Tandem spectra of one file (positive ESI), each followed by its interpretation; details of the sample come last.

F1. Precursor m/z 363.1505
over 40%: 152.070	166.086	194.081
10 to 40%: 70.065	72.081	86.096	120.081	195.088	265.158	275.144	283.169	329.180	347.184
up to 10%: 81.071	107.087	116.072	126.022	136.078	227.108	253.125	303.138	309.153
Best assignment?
Fragments with one fitting formula: 86.096 C5H12N+, 72.081 C4H10N+, 70.065 C4H8N+. Formula candidates: C15H28N2O4PS+ (88% of fragment height). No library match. Observed at 149 s.

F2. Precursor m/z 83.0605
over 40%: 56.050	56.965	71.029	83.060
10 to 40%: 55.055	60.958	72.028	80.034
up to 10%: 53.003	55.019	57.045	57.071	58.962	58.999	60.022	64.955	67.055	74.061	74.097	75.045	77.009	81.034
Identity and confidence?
Neutral losses: HCN to 56.050. Composition C4H7N2+; not identified further. A better scan would help confirm this. Some main peaks are unassigned, so the spectrum may be mixed. Observed at 153 s.

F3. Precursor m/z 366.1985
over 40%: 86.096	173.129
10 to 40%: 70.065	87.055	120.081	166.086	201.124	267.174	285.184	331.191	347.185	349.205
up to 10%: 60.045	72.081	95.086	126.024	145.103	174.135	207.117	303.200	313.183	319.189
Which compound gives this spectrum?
Fragments with one fitting formula: 120.081 C8H10N+, 86.096 C5H12N+, 70.065 C4H8N+. No formula scored well. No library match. Observed at 154 s.

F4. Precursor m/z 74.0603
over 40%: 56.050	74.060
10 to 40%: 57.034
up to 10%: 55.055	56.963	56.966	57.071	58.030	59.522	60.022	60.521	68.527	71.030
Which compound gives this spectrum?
Neutral losses: NH3 to 57.034, H2O to 56.050. C3H8NO+; most likely C3H7NO as [M+H]+. No structure assigned. Confidence 0.98. Observed at 151 s.
Possible structures for C3H7NO [M+H]+ (probability): Aminoacetone, CC(=O)CN (26%); Propanamide, CCC(N)=O (4%); 3-Aminopropanal, NCCC=O (3%); not listed (67%)

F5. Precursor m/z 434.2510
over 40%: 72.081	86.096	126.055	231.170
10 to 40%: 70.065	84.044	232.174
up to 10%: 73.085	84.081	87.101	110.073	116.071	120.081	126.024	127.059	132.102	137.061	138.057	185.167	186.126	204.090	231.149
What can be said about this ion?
Neutral losses: C8H13NO5 to 231.170. Fragment formulas: 231.170 C11H23N2O3+, 126.055 C6H8NO2+, 86.096 C5H12N+. C19H36N3O8+; most likely C19H35N3O8 as [M+H]+. No structure assigned. Confidence 0.88. Observed at 153 s.

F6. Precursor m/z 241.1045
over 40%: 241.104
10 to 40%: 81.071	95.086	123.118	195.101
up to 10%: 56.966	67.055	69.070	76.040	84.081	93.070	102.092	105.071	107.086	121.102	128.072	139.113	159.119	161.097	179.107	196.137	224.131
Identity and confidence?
Fragments with one fitting formula: 95.086 C7H11+, 81.071 C6H9+, 69.070 C5H9+. No formula scored well. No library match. Observed at 153 s.

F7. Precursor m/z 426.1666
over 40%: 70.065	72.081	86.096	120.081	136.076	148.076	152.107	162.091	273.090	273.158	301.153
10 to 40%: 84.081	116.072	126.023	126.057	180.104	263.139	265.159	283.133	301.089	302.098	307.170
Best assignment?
Fragments with one fitting formula: 120.081 C8H10N+, 86.096 C5H12N+, 70.065 C4H8N+. No formula scored well. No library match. Observed at 151 s.

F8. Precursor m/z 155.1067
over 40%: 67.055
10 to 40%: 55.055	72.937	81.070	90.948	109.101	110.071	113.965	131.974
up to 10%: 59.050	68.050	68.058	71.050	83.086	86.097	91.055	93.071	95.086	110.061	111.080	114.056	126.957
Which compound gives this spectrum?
Neutral losses: CH2O2 to 109.101. C9H15O2+; most likely C9H14O2 as [M+H]+. No structure assigned. Confidence 0.89. Observed at 152 s.

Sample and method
Source: Mus musculus
Instrument: Q-Exactive
Study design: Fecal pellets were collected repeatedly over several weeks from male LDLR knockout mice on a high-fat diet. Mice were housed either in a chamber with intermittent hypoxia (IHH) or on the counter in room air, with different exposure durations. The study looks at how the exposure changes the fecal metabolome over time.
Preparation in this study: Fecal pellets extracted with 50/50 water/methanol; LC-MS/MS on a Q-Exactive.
Time: collection 16
Latitude and longitude as deposited: 32.84 N, 117.26 W
Material: feces
Cage: 1
Dose: 8 weeks
Setting: In chamber
Genotype: LDLR knockout
Medium: high-fat diet
Extract: 50/50 water/methanol
Treatment: intermittent hypoxia (IHH)
Dataset: Mouse Fecal Metabolites
MassIVE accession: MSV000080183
